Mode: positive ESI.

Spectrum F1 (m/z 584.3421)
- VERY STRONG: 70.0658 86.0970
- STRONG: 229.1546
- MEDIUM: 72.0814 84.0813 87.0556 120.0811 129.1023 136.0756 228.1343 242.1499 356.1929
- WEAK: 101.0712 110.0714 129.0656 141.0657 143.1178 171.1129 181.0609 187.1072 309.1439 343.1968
Best ion formula, uncertain: C26H46N7O8+. (p = 0.55). Observed at 160 s.
Peak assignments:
- 70.0658 C4H8N+
- 72.0814 C4H10N+
- 84.0813 C5H10N+
- 86.0970 C5H12N+
- 87.0556 C3H7N2O+
- 101.0712 C4H9N2O+
- 110.0714 C5H8N3+
- 120.0811 C8H10N+
- 129.0656 C5H9N2O2+
- 129.1023 C6H13N2O+
- 136.0756 C8H10NO+
- 141.0657 C6H9N2O2+
- 143.1178 C7H15N2O+
- 171.1129 C8H15N2O2+
- 181.0609 C8H9N2O3+
- 187.1072 C8H15N2O3+
- 228.1343 C10H18N3O3+
- 229.1546 C11H21N2O3+
- 242.1499 C11H20N3O3+
- 356.1929 C15H26N5O5+

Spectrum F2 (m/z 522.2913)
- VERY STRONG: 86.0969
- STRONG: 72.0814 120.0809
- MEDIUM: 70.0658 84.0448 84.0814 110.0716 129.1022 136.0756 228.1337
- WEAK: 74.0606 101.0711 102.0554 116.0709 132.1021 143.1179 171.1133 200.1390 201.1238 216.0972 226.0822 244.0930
Low-mass fragments fit 171.1133 C8H15N2O2+, 143.1179 C7H15N2O+, 132.1021 C6H14NO2+, 129.1022 C6H13N2O+, 120.0809 C8H10N+, 116.0709 C5H10NO2+, 110.0716 C5H8N3+, 102.0554 C4H8NO2+, 101.0711 C4H9N2O+, 86.0969 C5H12N+, 84.0814 C5H10N+, 84.0448 C4H6NO+, 74.0606 C3H8NO+, 72.0814 C4H10N+, 70.0658 C4H8N+. Commonly read as 120.0809 (phenylalanine immonium), 86.0969 (leucine or isoleucine immonium), 84.0814 (lysine or pipecolate immonium), though other structures fit. Formula candidates: C25H40N5O7+ 0.08. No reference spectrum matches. Observed at 163 s.

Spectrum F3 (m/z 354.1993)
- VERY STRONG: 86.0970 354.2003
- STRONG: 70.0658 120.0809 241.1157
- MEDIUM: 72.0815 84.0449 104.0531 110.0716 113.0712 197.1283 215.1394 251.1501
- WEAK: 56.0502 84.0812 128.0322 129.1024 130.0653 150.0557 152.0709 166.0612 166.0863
Ion C15H29N3NaO5+, likely [M+Na]+ of C15H29N3O5; structure open. (p = 0.89). Observed at 149 s.
Peak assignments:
- 56.0502 C3H6N+
- 70.0658 C4H8N+
- 72.0815 C4H10N+
- 84.0449 C4H6NO+
- 84.0812 C5H10N+
- 86.0970 C5H12N+
- 110.0716 C5H8N3+
- 113.0712 C5H9N2O+
- 120.0809 C8H10N+
- 128.0322 C3H7NNaO3+
- 129.1024 C6H13N2O+
- 130.0653 C9H8N+
- 150.0557 C8H8NO2+
- 152.0709 C8H10NO2+
- 166.0612 C7H8N3O2+
- 166.0863 C9H12NO2+
- 197.1283 C10H17N2O2+
- 215.1394 C10H19N2O3+
- 241.1157 C9H18N2NaO4+
- 354.2003 C15H29N3NaO5+ precursor

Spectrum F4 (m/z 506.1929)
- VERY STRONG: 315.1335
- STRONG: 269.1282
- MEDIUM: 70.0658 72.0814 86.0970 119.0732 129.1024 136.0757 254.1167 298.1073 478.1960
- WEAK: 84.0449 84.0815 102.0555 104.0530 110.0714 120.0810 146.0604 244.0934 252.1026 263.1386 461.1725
Ion C27H28N3O7+, likely [M+H]+ of C27H27N3O7; structure open. (p = 0.86). Observed at 139 s.
Peak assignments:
- 70.0658 C4H8N+
- 72.0814 C4H10N+
- 84.0449 C4H6NO+
- 84.0815 C5H10N+
- 86.0970 C5H12N+
- 102.0555 C4H8NO2+
- 110.0714 C5H8N3+
- 119.0732 C8H9N+•
- 120.0810 C8H10N+
- 129.1024 C6H13N2O+
- 136.0757 C8H10NO+
- 146.0604 C9H8NO+
- 244.0934 C9H14N3O5+
- 252.1026 C16H14NO2+
- 263.1386 C14H19N2O3+
- 269.1282 C16H17N2O2+
- 298.1073 C17H16NO4+
- 315.1335 C17H19N2O4+
- 461.1725 C26H25N2O6+ (CH3NO lost)
- 478.1960 C26H28N3O6+ (CO lost)

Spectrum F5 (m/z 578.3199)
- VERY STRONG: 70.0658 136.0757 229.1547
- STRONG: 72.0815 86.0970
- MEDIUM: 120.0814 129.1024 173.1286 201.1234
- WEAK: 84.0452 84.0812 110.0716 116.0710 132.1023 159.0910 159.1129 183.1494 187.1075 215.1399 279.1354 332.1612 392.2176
Ion C28H44N5O8+, likely [M+H]+ of C28H43N5O8; structure open. Class: Polypeptides. (p = 0.81). Observed at 162 s.
Peak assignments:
- 70.0658 C4H8N+
- 72.0815 C4H10N+
- 84.0452 C4H6NO+
- 84.0812 C5H10N+
- 86.0970 C5H12N+
- 110.0716 C5H8N3+
- 116.0710 C5H10NO2+
- 120.0814 C8H10N+
- 129.1024 C6H13N2O+
- 132.1023 C6H14NO2+
- 136.0757 C8H10NO+
- 159.0910 C10H11N2+
- 159.1129 C7H15N2O2+
- 173.1286 C8H17N2O2+
- 183.1494 C10H19N2O+
- 187.1075 C8H15N2O3+
- 201.1234 C9H17N2O3+
- 215.1399 C10H19N2O3+
- 229.1547 C11H21N2O3+
- 279.1354 C14H19N2O4+
- 332.1612 C17H22N3O4+
- 392.2176 C20H30N3O5+

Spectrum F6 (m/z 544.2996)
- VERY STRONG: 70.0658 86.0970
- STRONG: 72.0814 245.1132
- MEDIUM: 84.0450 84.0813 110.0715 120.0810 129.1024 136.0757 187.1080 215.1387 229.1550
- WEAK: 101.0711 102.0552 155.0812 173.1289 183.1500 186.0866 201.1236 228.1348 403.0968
Best ion formula, uncertain: C24H42N5O9+. (p = 0.78). Observed at 146 s.
Peak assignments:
- 70.0658 C4H8N+
- 72.0814 C4H10N+
- 84.0450 C4H6NO+
- 84.0813 C5H10N+
- 86.0970 C5H12N+
- 101.0711 C4H9N2O+
- 102.0552 C4H8NO2+
- 110.0715 C5H8N3+
- 120.0810 C8H10N+
- 129.1024 C6H13N2O+
- 136.0757 C8H10NO+
- 155.0812 C7H11N2O2+
- 173.1289 C8H17N2O2+
- 183.1500 C10H19N2O+
- 186.0866 C7H12N3O3+
- 187.1080 C8H15N2O3+
- 201.1236 C9H17N2O3+
- 215.1387 C10H19N2O3+
- 228.1348 C10H18N3O3+
- 229.1550 C11H21N2O3+
- 245.1132 C10H17N2O5+

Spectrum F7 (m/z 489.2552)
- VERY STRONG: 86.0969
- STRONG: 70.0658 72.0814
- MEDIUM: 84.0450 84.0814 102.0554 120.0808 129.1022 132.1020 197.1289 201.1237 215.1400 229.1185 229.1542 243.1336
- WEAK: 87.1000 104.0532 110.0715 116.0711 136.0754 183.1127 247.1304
Ion C21H37N4O9+, likely [M+H]+ of C21H36N4O9; structure open. Class: Polypeptides. (p = 0.89). Observed at 143 s.
Peak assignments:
- 70.0658 C4H8N+
- 72.0814 C4H10N+
- 84.0450 C4H6NO+
- 84.0814 C5H10N+
- 86.0969 C5H12N+
- 102.0554 C4H8NO2+
- 110.0715 C5H8N3+
- 116.0711 C5H10NO2+
- 120.0808 C8H10N+
- 129.1022 C6H13N2O+
- 132.1020 C6H14NO2+
- 136.0754 C8H10NO+
- 183.1127 C9H15N2O2+
- 197.1289 C10H17N2O2+
- 201.1237 C9H17N2O3+
- 215.1400 C10H19N2O3+
- 229.1185 C10H17N2O4+
- 229.1542 C11H21N2O3+
- 243.1336 C11H19N2O4+

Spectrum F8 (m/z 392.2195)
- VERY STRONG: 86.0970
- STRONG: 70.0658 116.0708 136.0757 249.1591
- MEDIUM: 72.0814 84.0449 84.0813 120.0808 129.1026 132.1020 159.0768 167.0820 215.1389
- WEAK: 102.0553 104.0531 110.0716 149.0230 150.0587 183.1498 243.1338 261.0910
Ion C20H30N3O5+, likely [M+H]+ of C20H29N3O5; structure open. This scan alone may not settle the call. (p = 0.70). Observed at 133 s.
Peak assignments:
- 70.0658 C4H8N+
- 72.0814 C4H10N+
- 84.0449 C4H6NO+
- 84.0813 C5H10N+
- 86.0970 C5H12N+
- 102.0553 C4H8NO2+
- 110.0716 C5H8N3+
- 116.0708 C5H10NO2+
- 120.0808 C8H10N+
- 129.1026 C6H13N2O+
- 132.1020 C6H14NO2+
- 136.0757 C8H10NO+
- 149.0230 C8H5O3+
- 159.0768 C6H11N2O3+
- 167.0820 C8H11N2O2+
- 183.1498 C10H19N2O+
- 215.1389 C10H19N2O3+
- 243.1338 C11H19N2O4+
- 249.1591 C14H21N2O2+

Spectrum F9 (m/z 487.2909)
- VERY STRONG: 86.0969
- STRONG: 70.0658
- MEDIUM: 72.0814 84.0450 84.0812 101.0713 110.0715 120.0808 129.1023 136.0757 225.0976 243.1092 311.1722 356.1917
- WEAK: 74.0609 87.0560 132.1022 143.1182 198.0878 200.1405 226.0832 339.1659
Low-mass fragments fit 143.1182 C7H15N2O+, 136.0757 C8H10NO+, 132.1022 C6H14NO2+, 129.1023 C6H13N2O+, 120.0808 C8H10N+, 110.0715 C5H8N3+, 101.0713 C4H9N2O+, 87.0560 C3H7N2O+, 86.0969 C5H12N+, 84.0812 C5H10N+, 84.0450 C4H6NO+, 74.0609 C3H8NO+, 72.0814 C4H10N+, 70.0658 C4H8N+. Commonly read as 136.0757 (tyrosine immonium), 120.0808 (phenylalanine immonium), 110.0715 (histidine immonium), though other structures fit. Formula candidates: C26H39N4O5+ 0.44. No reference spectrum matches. Observed at 150 s.

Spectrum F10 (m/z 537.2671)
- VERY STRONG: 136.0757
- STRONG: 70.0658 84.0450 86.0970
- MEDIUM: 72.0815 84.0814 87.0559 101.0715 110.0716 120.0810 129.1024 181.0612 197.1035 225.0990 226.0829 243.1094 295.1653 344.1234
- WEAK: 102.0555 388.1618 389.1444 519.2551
Low-mass fragments fit 136.0757 C8H10NO+, 129.1024 C6H13N2O+, 120.0810 C8H10N+, 110.0716 C5H8N3+, 102.0555 C4H8NO2+, 101.0715 C4H9N2O+, 87.0559 C3H7N2O+, 86.0970 C5H12N+, 84.0814 C5H10N+, 84.0450 C4H6NO+, 72.0815 C4H10N+, 70.0658 C4H8N+. Commonly read as 136.0757 (tyrosine immonium), 120.0810 (phenylalanine immonium), 86.0970 (leucine or isoleucine immonium), though other structures fit. Formula candidates: C24H37N6O8+ 0.13. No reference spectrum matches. Observed at 143 s.

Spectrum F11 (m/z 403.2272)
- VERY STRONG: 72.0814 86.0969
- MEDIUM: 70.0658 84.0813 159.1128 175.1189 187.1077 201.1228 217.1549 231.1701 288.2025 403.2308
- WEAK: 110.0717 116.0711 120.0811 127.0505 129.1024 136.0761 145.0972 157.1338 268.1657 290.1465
Ion C16H31N6O6+, likely [M+H]+ of C16H30N6O6; structure open. Class: Polypeptides. (p = 0.86). Observed at 128 s.
Peak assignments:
- 70.0658 C4H8N+
- 72.0814 C4H10N+
- 84.0813 C5H10N+
- 86.0969 C5H12N+
- 110.0717 C5H8N3+
- 116.0711 C5H10NO2+
- 120.0811 C8H10N+
- 127.0505 C5H7N2O2+
- 129.1024 C6H13N2O+
- 136.0761 C8H10NO+
- 145.0972 C6H13N2O2+
- 157.1338 C8H17N2O+
- 159.1128 C7H15N2O2+
- 175.1189 C6H15N4O2+
- 187.1077 C8H15N2O3+
- 201.1228 C9H17N2O3+
- 217.1549 C10H21N2O3+
- 231.1701 C11H23N2O3+
- 268.1657 C13H22N3O3+
- 288.2025 C12H26N5O3+
- 290.1465 C10H20N5O5+
- 403.2308 C16H31N6O6+ precursor
Possible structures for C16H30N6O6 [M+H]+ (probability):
- Asp-Ile-Arg, CCC(C)C(NC(=O)C(N)CC(=O)O)C(=O)NC(CCCN=C(N)N)C(=O)O: 0.07
- aspartylleucylarginine, CC(C)CC(NC(=O)C(N)CC(=O)O)C(=O)NC(CCCN=C(N)N)C(=O)O: 0.03
- not listed: 0.90

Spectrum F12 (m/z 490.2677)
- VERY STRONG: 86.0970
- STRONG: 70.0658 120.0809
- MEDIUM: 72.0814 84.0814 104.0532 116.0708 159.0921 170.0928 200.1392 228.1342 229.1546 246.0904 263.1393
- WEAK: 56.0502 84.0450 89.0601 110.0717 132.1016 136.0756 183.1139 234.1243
Low-mass fragments fit 170.0928 C7H12N3O2+, 159.0921 C10H11N2+, 120.0809 C8H10N+, 116.0708 C5H10NO2+, 89.0601 C4H9O2+, 86.0970 C5H12N+, 84.0814 C5H10N+, 84.0450 C4H6NO+, 72.0814 C4H10N+, 70.0658 C4H8N+, 56.0502 C3H6N+. Commonly read as 120.0809 (phenylalanine immonium), 86.0970 (leucine or isoleucine immonium), 70.0658 (proline immonium), though other structures fit. Formula: undetermined. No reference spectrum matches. Observed at 174 s.

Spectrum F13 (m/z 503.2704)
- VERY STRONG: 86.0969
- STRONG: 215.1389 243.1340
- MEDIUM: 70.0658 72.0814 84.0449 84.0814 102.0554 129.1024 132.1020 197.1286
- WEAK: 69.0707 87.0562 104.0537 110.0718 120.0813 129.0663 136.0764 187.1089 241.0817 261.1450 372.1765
Ion C22H39N4O9+, likely [M+H]+ of C22H38N4O9; structure open. (p = 0.72). Observed at 144 s.
Peak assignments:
- 69.0707 C5H9+
- 70.0658 C4H8N+
- 72.0814 C4H10N+
- 84.0449 C4H6NO+
- 84.0814 C5H10N+
- 86.0969 C5H12N+
- 87.0562 C3H7N2O+
- 102.0554 C4H8NO2+
- 110.0718 C5H8N3+
- 120.0813 C8H10N+
- 129.0663 C5H9N2O2+
- 129.1024 C6H13N2O+
- 132.1020 C6H14NO2+
- 136.0764 C8H10NO+
- 187.1089 C8H15N2O3+
- 197.1286 C10H17N2O2+
- 215.1389 C10H19N2O3+
- 241.0817 C10H13N2O5+
- 243.1340 C11H19N2O4+
- 261.1450 C11H21N2O5+
- 372.1765 C16H26N3O7+
Possible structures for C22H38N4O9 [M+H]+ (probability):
- CC(C)CC(N)C(=O)NC(CCC(=O)O)C(=O)NC(CCC(=O)O)C(=O)NC(CC(C)C)C(=O)O: 0.13
- not listed: 0.87

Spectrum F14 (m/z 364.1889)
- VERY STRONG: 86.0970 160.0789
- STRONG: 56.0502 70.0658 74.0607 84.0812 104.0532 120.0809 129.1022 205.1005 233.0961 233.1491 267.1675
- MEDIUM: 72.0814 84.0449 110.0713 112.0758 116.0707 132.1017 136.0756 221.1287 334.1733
Low-mass fragments fit 129.1022 C6H13N2O+, 120.0809 C8H10N+, 116.0707 C5H10NO2+, 112.0758 C6H10NO+, 110.0713 C5H8N3+, 86.0970 C5H12N+, 84.0812 C5H10N+, 84.0449 C4H6NO+, 74.0607 C3H8NO+, 72.0814 C4H10N+, 70.0658 C4H8N+, 56.0502 C3H6N+. Commonly read as 120.0809 (phenylalanine immonium), 110.0713 (histidine immonium), 86.0970 (leucine or isoleucine immonium), though other structures fit. Formula candidates: C15H30N3O5S+ 0.37. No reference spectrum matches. Observed at 145 s.

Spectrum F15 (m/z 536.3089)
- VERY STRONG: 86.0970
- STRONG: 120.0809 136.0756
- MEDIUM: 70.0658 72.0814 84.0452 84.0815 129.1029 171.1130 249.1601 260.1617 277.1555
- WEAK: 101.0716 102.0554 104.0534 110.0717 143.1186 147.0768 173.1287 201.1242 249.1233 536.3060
Low-mass fragments fit 173.1287 C8H17N2O2+, 171.1130 C8H15N2O2+, 147.0768 C5H11N2O3+, 143.1186 C7H15N2O+, 129.1029 C6H13N2O+, 120.0809 C8H10N+, 102.0554 C4H8NO2+, 101.0716 C4H9N2O+, 86.0970 C5H12N+, 84.0815 C5H10N+, 84.0452 C4H6NO+, 72.0814 C4H10N+, 70.0658 C4H8N+. Commonly read as 120.0809 (phenylalanine immonium), 86.0970 (leucine or isoleucine immonium), 70.0658 (proline immonium), though other structures fit. Formula: undetermined. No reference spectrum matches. Observed at 159 s.

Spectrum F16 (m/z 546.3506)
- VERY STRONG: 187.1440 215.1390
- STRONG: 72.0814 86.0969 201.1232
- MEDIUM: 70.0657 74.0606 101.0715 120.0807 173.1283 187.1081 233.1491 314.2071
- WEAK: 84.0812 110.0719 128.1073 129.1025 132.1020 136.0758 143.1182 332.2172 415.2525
Best ion formula, uncertain: C25H48N5O8+. This ion alone may not settle the call. (p = 0.51). Observed at 171 s.
Peak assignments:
- 70.0657 C4H8N+
- 72.0814 C4H10N+
- 74.0606 C3H8NO+
- 84.0812 C5H10N+
- 86.0969 C5H12N+
- 101.0715 C4H9N2O+
- 110.0719 C5H8N3+
- 120.0807 C8H10N+
- 128.1073 C7H14NO+
- 129.1025 C6H13N2O+
- 132.1020 C6H14NO2+
- 136.0758 C8H10NO+
- 143.1182 C7H15N2O+
- 173.1283 C8H17N2O2+
- 187.1081 C8H15N2O3+
- 187.1440 C9H19N2O2+
- 201.1232 C9H17N2O3+
- 215.1390 C10H19N2O3+
- 233.1491 C10H21N2O4+
- 314.2071 C15H28N3O4+
- 332.2172 C15H30N3O5+

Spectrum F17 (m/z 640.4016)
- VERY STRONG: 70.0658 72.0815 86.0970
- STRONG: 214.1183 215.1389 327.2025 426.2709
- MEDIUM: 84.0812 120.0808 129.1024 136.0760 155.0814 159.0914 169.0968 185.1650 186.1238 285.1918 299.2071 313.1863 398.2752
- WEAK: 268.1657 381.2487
Low-mass fragments fit 159.0914 C10H11N2+, 136.0760 C8H10NO+, 129.1024 C6H13N2O+, 120.0808 C8H10N+, 86.0970 C5H12N+, 84.0812 C5H10N+, 72.0815 C4H10N+, 70.0658 C4H8N+. Commonly read as 136.0760 (tyrosine immonium), 120.0808 (phenylalanine immonium), 86.0970 (leucine or isoleucine immonium), though other structures fit. Formula: undetermined. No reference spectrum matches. Observed at 174 s.

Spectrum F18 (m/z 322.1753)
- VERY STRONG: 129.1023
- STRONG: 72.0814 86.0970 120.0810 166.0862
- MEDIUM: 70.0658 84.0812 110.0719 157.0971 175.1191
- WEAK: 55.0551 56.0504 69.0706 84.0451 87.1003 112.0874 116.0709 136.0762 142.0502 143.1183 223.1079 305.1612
Tentatively Val-Gly-Phe, CC(C)C(N)C(=O)NCC(=O)NC(Cc1ccccc1)C(=O)O or a related isomer (C16H23N3O4, [M+H]+). Class: Polypeptides. (p = 0.66). Observed at 142 s.
Peak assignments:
- 56.0504 C3H6N+
- 69.0706 C5H9+
- 70.0658 C4H8N+
- 72.0814 C4H10N+
- 84.0451 C4H6NO+
- 84.0812 C5H10N+
- 86.0970 C5H12N+
- 110.0719 C5H8N3+
- 116.0709 C5H10NO2+
- 120.0810 C8H10N+
- 129.1023 C6H13N2O+
- 136.0762 C8H10NO+
- 143.1183 C7H15N2O+
- 157.0971 C7H13N2O2+
- 166.0862 C9H12NO2+
- 223.1079 C11H15N2O3+ (C5H9NO lost)
Possible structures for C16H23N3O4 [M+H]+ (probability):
- Val-Gly-Phe, CC(C)C(N)C(=O)NCC(=O)NC(Cc1ccccc1)C(=O)O: 0.66
- not listed: 0.34

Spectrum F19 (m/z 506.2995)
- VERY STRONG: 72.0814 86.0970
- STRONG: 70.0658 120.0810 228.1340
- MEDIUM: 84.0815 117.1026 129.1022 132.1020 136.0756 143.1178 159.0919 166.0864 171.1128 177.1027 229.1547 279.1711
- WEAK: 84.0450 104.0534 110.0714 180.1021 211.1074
Low-mass fragments fit 159.0919 C10H11N2+, 132.1020 C6H14NO2+, 120.0810 C8H10N+, 117.1026 C5H13N2O+, 110.0714 C5H8N3+, 86.0970 C5H12N+, 84.0815 C5H10N+, 84.0450 C4H6NO+, 72.0814 C4H10N+, 70.0658 C4H8N+. Commonly read as 120.0810 (phenylalanine immonium), 86.0970 (leucine or isoleucine immonium), 70.0658 (proline immonium), though other structures fit. Formula: undetermined. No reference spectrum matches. Observed at 176 s.

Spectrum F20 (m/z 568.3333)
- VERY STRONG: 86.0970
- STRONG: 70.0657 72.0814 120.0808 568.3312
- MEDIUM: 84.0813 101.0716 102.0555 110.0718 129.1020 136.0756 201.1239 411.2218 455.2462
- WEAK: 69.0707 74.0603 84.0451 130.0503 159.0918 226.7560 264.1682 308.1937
Low-mass fragments fit 159.0918 C10H11N2+, 130.0503 C5H8NO3+, 120.0808 C8H10N+, 102.0555 C4H8NO2+, 101.0716 C4H9N2O+, 86.0970 C5H12N+, 84.0813 C5H10N+, 84.0451 C4H6NO+, 74.0603 C3H8NO+, 72.0814 C4H10N+, 70.0657 C4H8N+. Commonly read as 120.0808 (phenylalanine immonium), 86.0970 (leucine or isoleucine immonium), 84.0813 (lysine or pipecolate immonium), though other structures fit. Formula candidates: C27H46N5O8+ 0.13. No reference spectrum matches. Observed at 172 s.

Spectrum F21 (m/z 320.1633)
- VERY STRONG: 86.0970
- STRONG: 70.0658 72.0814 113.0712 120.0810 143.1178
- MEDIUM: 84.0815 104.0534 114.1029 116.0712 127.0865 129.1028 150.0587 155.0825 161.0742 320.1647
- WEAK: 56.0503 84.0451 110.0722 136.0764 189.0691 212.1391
Best ion formula, uncertain: C13H26N3O4S+. (p = 0.76). Observed at 129 s.
Peak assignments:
- 56.0503 C3H6N+
- 70.0658 C4H8N+
- 72.0814 C4H10N+
- 84.0451 C4H6NO+
- 84.0815 C5H10N+
- 86.0970 C5H12N+
- 104.0534 C4H10NS+
- 110.0722 C5H8N3+
- 113.0712 C5H9N2O+
- 114.1029 C5H12N3+
- 116.0712 C5H10NO2+
- 120.0810 C8H10N+
- 127.0865 C6H11N2O+
- 129.1028 C6H13N2O+
- 136.0764 C8H10NO+
- 143.1178 C7H15N2O+
- 150.0587 C5H12NO2S+
- 155.0825 C7H11N2O2+
- 161.0742 C6H13N2OS+
- 189.0691 C7H13N2O2S+
- 212.1391 C10H18N3O2+
- 320.1647 C13H26N3O4S+ precursor
Possible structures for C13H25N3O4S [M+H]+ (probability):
- Gly-Met-Ile, CCC(C)C(NC(=O)C(CCSC)NC(=O)CN)C(=O)O: 0.12
- not listed: 0.88

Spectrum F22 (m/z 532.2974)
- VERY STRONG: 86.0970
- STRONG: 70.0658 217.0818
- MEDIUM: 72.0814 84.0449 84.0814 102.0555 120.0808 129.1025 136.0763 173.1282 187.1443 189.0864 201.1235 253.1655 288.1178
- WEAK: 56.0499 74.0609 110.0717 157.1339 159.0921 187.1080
Ion C23H42N5O9+, likely [M+H]+ of C23H41N5O9; structure open. (p = 0.71). Observed at 159 s.
Peak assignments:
- 56.0499 C3H6N+
- 70.0658 C4H8N+
- 72.0814 C4H10N+
- 74.0609 C3H8NO+
- 84.0449 C4H6NO+
- 84.0814 C5H10N+
- 86.0970 C5H12N+
- 102.0555 C4H8NO2+
- 110.0717 C5H8N3+
- 120.0808 C8H10N+
- 129.1025 C6H13N2O+
- 136.0763 C8H10NO+
- 157.1339 C8H17N2O+
- 159.0921 C10H11N2+
- 173.1282 C8H17N2O2+
- 187.1080 C8H15N2O3+
- 187.1443 C9H19N2O2+
- 189.0864 C7H13N2O4+
- 201.1235 C9H17N2O3+
- 217.0818 C8H13N2O5+
Possible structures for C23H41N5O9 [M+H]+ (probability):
- CC(C)CC(N)C(=O)NC(CO)C(=O)NC(CCC(=O)O)C(=O)NC(C)C(=O)NC(CC(C)C)C(=O)O: 0.04
- CC(C)CC(NC(=O)C(N)C(C)O)C(=O)NC(C)C(=O)NC(C(=O)NC(CCC(=O)O)C(=O)O)C(C)C: 0.04
- CC(C)CC(NC(=O)C(CCC(=O)O)NC(=O)C(NC(=O)C(N)C(C)O)C(C)C)C(=O)NC(C)C(=O)O: 0.04
- not listed: 0.88

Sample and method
Source: Homo sapiens
Instrument: Q Exactive
Sample: treatment: anti-inflammatory diet; clinical group: rheumatoid arthritis; method: C18 reverse phase, ESI positive, Q Exactive; time: visit T1; material: feces; extract: methanol-water (1:1)
Study: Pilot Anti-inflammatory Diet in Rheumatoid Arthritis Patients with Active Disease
Tags: rheumatoid arthritis, diet
Repository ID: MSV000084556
